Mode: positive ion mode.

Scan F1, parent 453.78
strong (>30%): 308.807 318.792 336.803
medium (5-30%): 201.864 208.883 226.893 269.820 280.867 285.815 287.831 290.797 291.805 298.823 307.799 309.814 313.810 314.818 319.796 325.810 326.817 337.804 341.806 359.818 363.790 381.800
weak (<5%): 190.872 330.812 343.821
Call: Likely inorganic or metal-containing ion. (p = 0.80). Retention 589 s.

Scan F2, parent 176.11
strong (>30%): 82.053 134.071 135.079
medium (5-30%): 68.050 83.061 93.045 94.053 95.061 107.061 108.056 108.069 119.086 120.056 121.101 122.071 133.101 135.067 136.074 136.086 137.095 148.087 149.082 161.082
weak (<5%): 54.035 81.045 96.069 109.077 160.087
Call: No formula scored well. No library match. Retention 589 s.

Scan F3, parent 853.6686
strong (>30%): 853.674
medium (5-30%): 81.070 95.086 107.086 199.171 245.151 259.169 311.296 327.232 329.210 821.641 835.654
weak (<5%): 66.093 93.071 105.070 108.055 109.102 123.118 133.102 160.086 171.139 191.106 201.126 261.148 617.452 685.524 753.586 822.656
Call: Small ions: 171.139 C10H19O2+, 109.102 C8H13+, 108.055 C5H6N3+, 107.086 C8H11+, 105.070 C8H9+, 95.086 C7H11+, 93.071 C7H9+, 81.070 C6H9+. No formula scored well. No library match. Retention 589 s.

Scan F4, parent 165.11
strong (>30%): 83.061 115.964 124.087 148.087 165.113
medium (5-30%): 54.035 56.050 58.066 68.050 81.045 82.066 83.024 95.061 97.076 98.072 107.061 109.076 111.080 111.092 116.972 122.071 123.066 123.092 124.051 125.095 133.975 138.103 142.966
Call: Small ions: 111.092 C6H11N2+, 98.072 C4H8N3+, 97.076 C5H9N2+, 83.061 C4H7N2+, 82.066 C5H8N+, 68.050 C4H6N+, 58.066 C3H8N+, 56.050 C3H6N+, 54.035 C3H4N+. No formula scored well. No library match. Retention 590 s.

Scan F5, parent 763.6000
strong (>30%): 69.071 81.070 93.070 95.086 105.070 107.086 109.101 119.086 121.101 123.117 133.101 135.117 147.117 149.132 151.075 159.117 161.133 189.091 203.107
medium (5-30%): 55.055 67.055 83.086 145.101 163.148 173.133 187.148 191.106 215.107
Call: Small ions: 173.133 C13H17+, 163.148 C12H19+, 161.133 C12H17+, 159.117 C12H15+, 149.132 C11H17+, 145.101 C11H13+, 123.117 C9H15+, 119.086 C9H11+, 109.101 C8H13+, 107.086 C8H11+, 105.070 C8H9+, 95.086 C7H11+, 93.070 C7H9+, 83.086 C6H11+, 81.070 C6H9+, 69.071 C5H9+, 67.055 C5H7+, 55.055 C4H7+. No formula scored well. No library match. Retention 591 s.

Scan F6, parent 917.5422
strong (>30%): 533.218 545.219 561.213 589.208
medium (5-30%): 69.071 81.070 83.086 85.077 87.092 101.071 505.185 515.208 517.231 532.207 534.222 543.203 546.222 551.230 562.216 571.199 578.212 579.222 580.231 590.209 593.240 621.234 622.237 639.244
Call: Small ions: 101.071 C4H9N2O+, 87.092 C4H11N2+, 85.077 C4H9N2+, 83.086 C6H11+, 81.070 C6H9+, 69.071 C5H9+. No formula scored well. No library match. Retention 591 s.

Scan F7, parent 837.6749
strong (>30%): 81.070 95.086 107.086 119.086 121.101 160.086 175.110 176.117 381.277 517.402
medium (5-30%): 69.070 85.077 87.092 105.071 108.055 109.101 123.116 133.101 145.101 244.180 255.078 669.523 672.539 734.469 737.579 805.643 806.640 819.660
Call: Small ions: 145.101 C11H13+, 119.086 C9H11+, 109.101 C8H13+, 107.086 C8H11+, 105.071 C8H9+, 95.086 C7H11+, 87.092 C4H11N2+, 85.077 C4H9N2+, 81.070 C6H9+, 69.070 C5H9+. No formula scored well. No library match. Retention 591 s.

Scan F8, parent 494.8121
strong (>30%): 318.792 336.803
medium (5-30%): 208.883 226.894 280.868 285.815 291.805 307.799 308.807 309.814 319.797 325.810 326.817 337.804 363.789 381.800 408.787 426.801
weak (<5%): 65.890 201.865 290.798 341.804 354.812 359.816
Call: Likely inorganic or metal-containing ion. (p = 0.80). Retention 591 s.

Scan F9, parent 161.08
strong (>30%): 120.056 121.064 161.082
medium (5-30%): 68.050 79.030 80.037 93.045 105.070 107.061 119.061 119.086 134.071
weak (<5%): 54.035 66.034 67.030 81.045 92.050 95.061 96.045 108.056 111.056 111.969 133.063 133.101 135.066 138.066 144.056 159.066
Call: Small ions: 107.061 C6H7N2+, 96.045 C5H6NO+, 95.061 C5H7N2+, 93.045 C5H5N2+, 81.045 C4H5N2+, 79.030 C4H3N2+, 68.050 C4H6N+, 67.030 C3H3N2+, 54.035 C3H4N+. No formula scored well. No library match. Retention 591 s.

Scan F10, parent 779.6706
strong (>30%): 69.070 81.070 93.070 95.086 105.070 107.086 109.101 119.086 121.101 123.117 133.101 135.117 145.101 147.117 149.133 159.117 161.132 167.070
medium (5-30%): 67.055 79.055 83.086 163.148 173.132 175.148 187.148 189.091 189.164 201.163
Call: Small ions: 173.132 C13H17+, 163.148 C12H19+, 161.132 C12H17+, 159.117 C12H15+, 149.133 C11H17+, 145.101 C11H13+, 123.117 C9H15+, 119.086 C9H11+, 109.101 C8H13+, 107.086 C8H11+, 105.070 C8H9+, 95.086 C7H11+, 93.070 C7H9+, 83.086 C6H11+, 81.070 C6H9+, 79.055 C6H7+, 69.070 C5H9+, 67.055 C5H7+. No formula scored well. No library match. Retention 592 s.

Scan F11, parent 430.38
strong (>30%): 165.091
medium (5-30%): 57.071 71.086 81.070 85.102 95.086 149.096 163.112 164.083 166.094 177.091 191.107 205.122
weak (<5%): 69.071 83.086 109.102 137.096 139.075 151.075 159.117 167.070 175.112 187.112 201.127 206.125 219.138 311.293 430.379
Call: Small ions: 149.096 C10H13O+, 95.086 C7H11+, 85.102 C6H13+, 81.070 C6H9+, 71.086 C5H11+, 57.071 C4H9+. No formula scored well. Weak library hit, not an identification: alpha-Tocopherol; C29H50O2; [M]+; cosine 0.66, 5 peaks. Retention 592 s.

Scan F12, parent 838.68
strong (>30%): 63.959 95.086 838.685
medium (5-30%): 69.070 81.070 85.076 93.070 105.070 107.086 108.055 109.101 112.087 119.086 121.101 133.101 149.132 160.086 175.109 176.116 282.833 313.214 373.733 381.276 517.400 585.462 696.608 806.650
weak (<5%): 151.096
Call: Small ions: 119.086 C9H11+, 112.087 C5H10N3+, 109.101 C8H13+, 108.055 C5H6N3+, 107.086 C8H11+, 105.070 C8H9+, 95.086 C7H11+, 93.070 C7H9+, 85.076 C4H9N2+, 81.070 C6H9+, 69.070 C5H9+. No formula scored well. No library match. Retention 592 s.

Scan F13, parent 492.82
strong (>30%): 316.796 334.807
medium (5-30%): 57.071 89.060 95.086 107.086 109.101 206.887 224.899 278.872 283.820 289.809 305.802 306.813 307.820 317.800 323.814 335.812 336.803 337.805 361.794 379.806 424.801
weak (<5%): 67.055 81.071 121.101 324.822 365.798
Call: Likely inorganic or metal-containing ion. (p = 0.80). Retention 592 s.

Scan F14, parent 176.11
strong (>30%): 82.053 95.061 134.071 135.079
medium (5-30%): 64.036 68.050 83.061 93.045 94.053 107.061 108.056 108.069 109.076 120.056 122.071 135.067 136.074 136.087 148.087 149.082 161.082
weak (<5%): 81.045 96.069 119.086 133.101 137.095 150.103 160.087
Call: No formula scored well. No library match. Retention 592 s.

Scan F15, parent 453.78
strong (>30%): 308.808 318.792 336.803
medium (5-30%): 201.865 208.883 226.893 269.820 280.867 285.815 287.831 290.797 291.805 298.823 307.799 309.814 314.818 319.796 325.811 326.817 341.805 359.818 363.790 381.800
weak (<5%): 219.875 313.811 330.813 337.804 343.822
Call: Likely inorganic or metal-containing ion. (p = 0.80). Retention 593 s.

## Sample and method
Organism: Euphorbiaceae
Mass spectrometer: Q-Exactive Plus
Study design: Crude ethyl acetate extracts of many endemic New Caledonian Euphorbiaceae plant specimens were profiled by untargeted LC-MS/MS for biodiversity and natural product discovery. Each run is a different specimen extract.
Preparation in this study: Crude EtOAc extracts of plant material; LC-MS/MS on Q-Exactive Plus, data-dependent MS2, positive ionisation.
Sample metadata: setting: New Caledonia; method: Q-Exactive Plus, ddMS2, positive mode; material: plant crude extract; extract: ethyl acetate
Study: New Caledonian Euphorbiaceae part2
